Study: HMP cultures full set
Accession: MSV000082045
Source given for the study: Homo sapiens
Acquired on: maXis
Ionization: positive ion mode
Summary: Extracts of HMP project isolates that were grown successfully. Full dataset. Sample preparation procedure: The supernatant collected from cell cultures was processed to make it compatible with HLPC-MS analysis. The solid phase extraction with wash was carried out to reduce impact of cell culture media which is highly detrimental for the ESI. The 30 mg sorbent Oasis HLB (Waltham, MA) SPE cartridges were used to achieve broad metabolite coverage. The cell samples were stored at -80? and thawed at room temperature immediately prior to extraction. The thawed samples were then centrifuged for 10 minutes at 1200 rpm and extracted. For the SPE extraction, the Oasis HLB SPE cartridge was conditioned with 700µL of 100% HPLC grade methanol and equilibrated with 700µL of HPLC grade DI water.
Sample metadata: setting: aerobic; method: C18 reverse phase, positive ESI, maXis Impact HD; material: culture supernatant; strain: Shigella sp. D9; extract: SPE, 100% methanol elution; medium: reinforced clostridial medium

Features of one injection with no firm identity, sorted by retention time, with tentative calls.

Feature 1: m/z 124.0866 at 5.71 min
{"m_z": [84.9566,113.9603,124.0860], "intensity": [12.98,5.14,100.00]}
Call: Likely formula C6H9N3 ([M+H]+, ion C6H10N3+).

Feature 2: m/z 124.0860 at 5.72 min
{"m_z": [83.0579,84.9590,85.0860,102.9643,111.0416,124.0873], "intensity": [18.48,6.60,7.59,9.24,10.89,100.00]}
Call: Ion formula C6H10N3+; adduct and structure open. This scan alone may not settle the call.

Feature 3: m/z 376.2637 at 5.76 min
{"m_z": [86.0597,91.0535,99.0614,115.0525,116.0668,117.0693,119.0852,129.0657,131.0844,143.0951,144.0698,145.1014,146.0915,146.1045,147.1164,159.1177,230.1554,249.1304,299.9841,313.8811,355.1613,376.2669], "intensity": [66.65,4.38,4.38,7.34,7.91,4.94,19.63,4.66,4.52,5.93,4.52,100.00,8.19,8.90,6.64,17.24,13.13,5.22,5.79,5.08,4.10,18.51], "label": ["C4H8NO+","C7H7+","","C9H7+","","C9H9+","C9H11+","","C10H11+","","","C11H13+","","","C11H15+","","","","","","",""]}
Call: Likely formula C26H33NO ([M+H]+, ion C26H34NO+). This scan alone may not settle the call. (p = 0.82)

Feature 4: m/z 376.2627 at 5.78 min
{"m_z": [86.0589,87.0648,119.0849,120.0075,123.1146,130.0766,131.0853,143.0767,145.1002,146.1034,159.1117,159.1280,174.8819,176.9833,177.9287,230.1556,232.1606,244.1569,270.1802,281.1286,316.9369,376.2627], "intensity": [100.00,14.89,55.86,9.58,6.92,8.78,23.67,7.98,67.29,10.37,16.22,14.37,9.05,7.45,9.31,28.74,7.18,11.70,21.28,7.45,7.45,39.09], "label": ["C4H8NO+","","C9H11+","","","","C10H11+","","C11H13+","","","","","","","","","","","","","C26H34NO+ precursor"]}
Call: Likely formula C26H33NO ([M+H]+, ion C26H34NO+). This scan alone may not settle the call. (p = 0.82)

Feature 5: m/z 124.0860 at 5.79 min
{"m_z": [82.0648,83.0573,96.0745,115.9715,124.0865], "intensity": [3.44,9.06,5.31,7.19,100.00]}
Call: Ion formula probably C6H10N3+. This scan alone may not settle the call.

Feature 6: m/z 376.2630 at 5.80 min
{"m_z": [86.0601,91.0530,102.0881,117.0688,119.0843,131.0868,138.0891,145.1013,146.1042,159.1158,181.1014,181.8913,192.0222,230.1538,230.9297,231.1550,234.1775,270.1803,313.1001,339.0420,342.2381,354.1787], "intensity": [57.42,11.58,4.23,6.26,73.73,9.86,5.16,100.00,4.69,38.65,4.69,5.95,5.01,27.71,6.26,9.70,4.38,14.87,4.69,4.38,5.63,5.16], "label": ["C4H8NO+","C7H7+","","C9H9+","C9H11+","","","C11H13+","","C12H15+","C14H13+","","","C15H20NO+","","","","","","","",""]}
Call: Ion formula probably C26H34NO+. (p = 0.58)

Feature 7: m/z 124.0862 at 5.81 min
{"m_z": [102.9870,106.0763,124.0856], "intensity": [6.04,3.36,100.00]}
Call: Ion formula probably C6H10N3+. This scan alone may not settle the call.

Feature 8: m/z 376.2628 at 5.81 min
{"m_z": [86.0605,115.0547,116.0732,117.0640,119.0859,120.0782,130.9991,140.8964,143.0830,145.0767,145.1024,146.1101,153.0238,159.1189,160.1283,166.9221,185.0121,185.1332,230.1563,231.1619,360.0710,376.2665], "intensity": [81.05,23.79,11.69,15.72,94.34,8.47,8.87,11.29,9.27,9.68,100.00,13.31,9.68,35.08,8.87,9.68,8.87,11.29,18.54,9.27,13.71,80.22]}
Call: Small ions: 119.0859 C9H11+, 115.0547 C9H7+, 86.0605 C4H8NO+.

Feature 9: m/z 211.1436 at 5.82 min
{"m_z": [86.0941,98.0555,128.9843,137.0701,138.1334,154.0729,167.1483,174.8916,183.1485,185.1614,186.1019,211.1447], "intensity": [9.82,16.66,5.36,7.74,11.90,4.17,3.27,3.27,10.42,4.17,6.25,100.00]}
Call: Likely formula C11H18N2O2 ([M+H]+, ion C11H19N2O2+).

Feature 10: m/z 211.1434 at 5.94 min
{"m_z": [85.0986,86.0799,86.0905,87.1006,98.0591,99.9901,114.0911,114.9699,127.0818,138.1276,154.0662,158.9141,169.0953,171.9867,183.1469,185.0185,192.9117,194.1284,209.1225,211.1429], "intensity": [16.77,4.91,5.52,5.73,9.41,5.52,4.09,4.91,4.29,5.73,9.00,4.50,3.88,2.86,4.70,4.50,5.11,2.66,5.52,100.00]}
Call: Ion formula probably C11H19N2O2+.

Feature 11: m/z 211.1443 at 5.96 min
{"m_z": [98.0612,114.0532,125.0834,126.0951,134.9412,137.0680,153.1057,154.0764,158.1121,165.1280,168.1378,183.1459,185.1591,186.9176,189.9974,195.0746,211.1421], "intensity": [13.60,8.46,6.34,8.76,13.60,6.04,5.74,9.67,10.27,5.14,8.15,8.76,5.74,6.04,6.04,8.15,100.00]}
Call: Likely formula C11H18N2O2 ([M+H]+, ion C11H19N2O2+).

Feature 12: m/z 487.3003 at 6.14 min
{"m_z": [128.0640,165.0659,200.1394,229.1518,244.1349,246.0361,263.0459,264.0504,319.1089,320.1163,333.2839,346.9814,375.1140,375.1710,376.1749,377.1821,395.0954,431.2318,431.3233,432.2411], "intensity": [2.06,5.45,2.36,2.50,2.43,2.36,38.43,2.80,24.45,6.41,2.94,2.43,3.09,100.00,19.37,2.21,2.28,50.88,2.80,10.53], "label": ["","C6H14O3P+","","","","","","","C17H20O4P+","","","","","C21H28O4P+","","","","C25H36O4P+","","C25H37O4P+•"]}
Call: [M+H]+ of C29H43O4P; best candidate, uncertain: CC(C)(C)c1cc2c(c(C(C)(C)C)c1)OP(=O)(O)Oc1c(cc(C(C)(C)C)cc1C(C)(C)C)C2. Class: Organic phosphoric acids and derivatives. (p = 0.51).
Ranked candidates for C29H43O4P [M+H]+: CC(C)(C)c1cc2c(c(C(C)(C)C)c1)OP(=O)(O)Oc1c(cc(C(C)(C)C)cc1C(C)(C)C)C2: 51%; CC(C)(C)c1ccc2c(C(C)(C)C)c1Cc1c(C(C)(C)C)ccc(c1C(C)(C)C)OP(=O)(O)O2: 4%; COP1(=O)Oc2c(cc(C(C)(C)C)cc2C(C)(C)C)-c2cc(C(C)(C)C)cc(C(C)(C)C)c2O1: 4%; CC(C)(C)c1cc2c(c(C(C)(C)C)c1)Cc1c(cc(C(C)(C)C)cc1C(C)(C)C)OP(=O)(O)O2: 4%; something else: 37%

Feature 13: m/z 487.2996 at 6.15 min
{"m_z": [86.0957,91.0544,97.0735,139.8613,155.0842,165.0715,183.0857,184.0818,210.0961,263.0466,264.0471,283.0768,319.1068,320.1140,375.1734,376.1730,377.1843,431.2330,432.2328,433.2419,437.9720,487.2940], "intensity": [5.01,2.61,3.45,3.23,2.61,5.32,5.53,2.61,3.55,52.20,11.48,2.71,32.57,6.79,100.00,22.34,5.95,74.95,25.05,2.71,3.13,15.87], "label": ["","","","","","","","","","","","","C17H20O4P+","","","","C21H30O4P+","C25H36O4P+","","","","C29H44O4P+ precursor"]}
Call: Likely formula C29H43O4P ([M+H]+, ion C29H44O4P+). This scan alone may not settle the call. (p = 0.77).
Ranked candidates for C29H43O4P [M+H]+: CC(C)(C)c1cc2c(c(C(C)(C)C)c1)OP(=O)(O)Oc1c(cc(C(C)(C)C)cc1C(C)(C)C)C2: 31%; C=CC(C)(C)c1ccc(OP(=O)(O)Oc2ccc(C(C)(C)C)cc2C(C)(C)C)c(C(C)(C)C)c1: 3%; something else: 66%

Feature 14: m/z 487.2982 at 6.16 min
{"m_z": [162.9237,165.0702,183.0844,187.0103,245.0468,258.0781,263.0475,264.0233,264.0516,319.1067,320.1251,333.9298,375.1722,376.1764,377.1658,428.9313,431.2307,432.2401,443.5013,457.2368,485.1346,487.3010], "intensity": [4.82,4.82,3.64,5.52,3.41,3.64,54.05,3.76,6.11,22.09,4.82,3.76,100.00,24.79,3.41,4.46,51.46,23.50,3.76,3.41,4.11,24.33], "label": ["","C13H9+","","","","","","","","C17H20O4P+","","","C21H28O4P+","","","","C25H36O4P+","C25H37O4P+•","","","",""]}
Call: [M+H]+ of C29H43O4P; best candidate, uncertain: CC(C)(C)c1cc2c(c(C(C)(C)C)c1)OP(=O)(O)Oc1c(cc(C(C)(C)C)cc1C(C)(C)C)C2. Class: Organic phosphoric acids and derivatives. (p = 0.53).
Ranked candidates for C29H43O4P [M+H]+: CC(C)(C)c1cc2c(c(C(C)(C)C)c1)OP(=O)(O)Oc1c(cc(C(C)(C)C)cc1C(C)(C)C)C2: 53%; COP1(=O)Oc2c(cc(C(C)(C)C)cc2C(C)(C)C)-c2cc(C(C)(C)C)cc(C(C)(C)C)c2O1: 3%; CC(C)(C)c1cc(C(C)(C)C)c2cc1Cc1cc(c(C(C)(C)C)cc1C(C)(C)C)OP(=O)(O)O2: 3%; something else: 41%

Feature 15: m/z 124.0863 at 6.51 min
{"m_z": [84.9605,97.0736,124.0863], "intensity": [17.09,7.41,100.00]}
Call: Ion formula C6H10N3+; adduct and structure open. This scan alone may not settle the call.

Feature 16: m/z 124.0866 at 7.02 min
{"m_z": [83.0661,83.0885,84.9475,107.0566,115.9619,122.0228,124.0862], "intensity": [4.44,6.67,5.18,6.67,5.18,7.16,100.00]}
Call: Ion formula probably C6H10N3+.

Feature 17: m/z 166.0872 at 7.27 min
{"m_z": [79.0497,104.0544,120.0804,123.0920,124.0803,125.0802,142.9759,148.0856,149.0600,150.0651,151.0309], "intensity": [6.12,5.78,100.00,6.12,9.19,5.44,6.12,10.55,12.93,7.82,10.88], "label": ["","","","","","","","","C9H9O2+","",""]}
Call: [M+H]+ of C9H11NO2; best candidate, uncertain: Phenylalanine, NC(Cc1ccccc1)C(=O)O. (p = 0.52).
Ranked candidates for C9H11NO2 [M+H]+: Phenylalanine, NC(Cc1ccccc1)C(=O)O: 52%; something else: 48%

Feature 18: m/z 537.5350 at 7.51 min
{"m_z": [281.2964,282.2786,283.2825,299.3060,300.3066,519.5339,537.5350], "intensity": [25.05,100.00,20.30,57.32,10.83,2.15,23.91], "label": ["","C18H36NO+","","C18H39N2O+","","","C34H69N2O2+ precursor"]}
Call: Tentatively N-[2-(hexadecanoylamino)ethyl]hexadecanamide, CCCCCCCCCCCCCCCC(=O)NCCNC(=O)CCCCCCCCCCCCCCC or a related isomer (C34H68N2O2, [M+H]+). Class: Fatty Acyls. (p = 0.68).
Ranked candidates for C34H68N2O2 [M+H]+: N-[2-(hexadecanoylamino)ethyl]hexadecanamide, CCCCCCCCCCCCCCCC(=O)NCCNC(=O)CCCCCCCCCCCCCCC: 68%; something else: 32%

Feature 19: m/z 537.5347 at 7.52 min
{"m_z": [281.2947,282.2792,283.2848,299.3064,300.3075,537.5363], "intensity": [34.55,100.00,13.98,59.47,13.28,31.59], "label": ["C18H37N2+","C18H36NO+","","C18H39N2O+","","C34H69N2O2+ precursor"]}
Call: Tentatively N-[2-(hexadecanoylamino)ethyl]hexadecanamide, CCCCCCCCCCCCCCCC(=O)NCCNC(=O)CCCCCCCCCCCCCCC or a related isomer (C34H68N2O2, [M+H]+). (p = 0.68).
Ranked candidates for C34H68N2O2 [M+H]+: N-[2-(hexadecanoylamino)ethyl]hexadecanamide, CCCCCCCCCCCCCCCC(=O)NCCNC(=O)CCCCCCCCCCCCCCC: 68%; something else: 32%

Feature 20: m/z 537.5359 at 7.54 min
{"m_z": [271.2754,281.2964,282.2794,283.2812,299.0631,299.3074,300.3079,519.5274,537.5364], "intensity": [2.96,32.42,100.00,19.58,2.08,35.30,9.93,3.36,27.73], "label": ["","","C18H36NO+","","","","","","C34H69N2O2+ precursor"]}
Call: Tentatively N-[2-(hexadecanoylamino)ethyl]hexadecanamide, CCCCCCCCCCCCCCCC(=O)NCCNC(=O)CCCCCCCCCCCCCCC or a related isomer (C34H68N2O2, [M+H]+). Class: Fatty Acyls. This scan alone may not settle the call. (p = 0.63).
Ranked candidates for C34H68N2O2 [M+H]+: N-[2-(hexadecanoylamino)ethyl]hexadecanamide, CCCCCCCCCCCCCCCC(=O)NCCNC(=O)CCCCCCCCCCCCCCC: 63%; something else: 37%

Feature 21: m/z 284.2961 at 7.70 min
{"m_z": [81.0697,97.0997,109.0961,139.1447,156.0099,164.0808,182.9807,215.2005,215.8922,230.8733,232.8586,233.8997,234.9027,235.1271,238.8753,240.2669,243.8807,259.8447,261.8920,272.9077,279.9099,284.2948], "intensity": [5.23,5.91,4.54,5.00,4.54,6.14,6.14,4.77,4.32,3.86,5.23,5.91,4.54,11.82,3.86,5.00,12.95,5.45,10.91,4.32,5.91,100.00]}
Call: Ion formula probably C18H38NO+.

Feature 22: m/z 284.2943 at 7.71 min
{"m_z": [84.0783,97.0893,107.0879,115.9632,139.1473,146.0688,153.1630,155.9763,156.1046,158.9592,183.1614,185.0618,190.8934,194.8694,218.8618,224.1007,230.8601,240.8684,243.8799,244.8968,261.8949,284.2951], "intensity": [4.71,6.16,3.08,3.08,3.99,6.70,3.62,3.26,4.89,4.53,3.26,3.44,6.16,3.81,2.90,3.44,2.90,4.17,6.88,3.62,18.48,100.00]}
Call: Ion formula C18H38NO+; adduct and structure open.
